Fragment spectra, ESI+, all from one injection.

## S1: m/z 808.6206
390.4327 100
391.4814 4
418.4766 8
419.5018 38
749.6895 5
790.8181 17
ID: Tentative composition C47H87NO7P+. This scan alone may not settle the call. Much of the strong signal is not assigned to this ion. RT 62.4 min.

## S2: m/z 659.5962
93.0700 27 C7H9+
95.0857 100 C7H11+
97.1013 61 C7H13+
107.0857 23 C8H11+
109.1013 67 C8H13+
111.1170 24 C8H15+
121.1013 49 C9H13+
123.1169 30 C9H15+
135.1169 39 C10H15+
264.2686 49
ID: Ion C43H79O4+, likely [M+H-H2O]+ of C43H80O5; structure open. (p = 0.89). RT 62.4 min.

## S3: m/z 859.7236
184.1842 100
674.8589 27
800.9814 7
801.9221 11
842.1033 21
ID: Tentative composition C49H100N2O7P+. This scan alone may not settle the call. Much of the strong signal is not assigned to this ion. RT 62.5 min.

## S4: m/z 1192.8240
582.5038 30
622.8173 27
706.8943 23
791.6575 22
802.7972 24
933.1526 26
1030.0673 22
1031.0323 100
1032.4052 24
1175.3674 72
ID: Tentative composition C60H110N11O13+. RT 62.5 min.

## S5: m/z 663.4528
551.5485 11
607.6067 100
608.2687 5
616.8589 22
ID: Tentative composition C42H64O4P+. This scan alone may not settle the call. Much of the strong signal is not assigned to this ion. RT 62.5 min.

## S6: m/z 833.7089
184.1328 100 C10H18NO2+
184.7990 5
816.0238 16
ID: Ion C47H98N2O7P+, likely [M+H]+ of C47H97N2O7P; structure open. This scan alone may not settle the call. (p = 0.83). RT 62.6 min.

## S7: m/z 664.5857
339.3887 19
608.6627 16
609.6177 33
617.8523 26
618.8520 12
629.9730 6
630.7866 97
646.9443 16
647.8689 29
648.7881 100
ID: Tentative composition C41H78NO5+. This scan alone may not settle the call. Much of the strong signal is not assigned to this ion. RT 62.6 min.

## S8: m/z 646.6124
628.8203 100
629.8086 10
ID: Composition C42H80NO3+; not identified further. This scan alone may not settle the call. Much of the strong signal is not assigned to this ion. RT 62.7 min.

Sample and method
Organism or sample type: Homo sapiens
Instrument: LTQ Orbitrap Velos
Treatment: mock infection
Material: primary human airway epithelial cells
Time: 48 h
Method: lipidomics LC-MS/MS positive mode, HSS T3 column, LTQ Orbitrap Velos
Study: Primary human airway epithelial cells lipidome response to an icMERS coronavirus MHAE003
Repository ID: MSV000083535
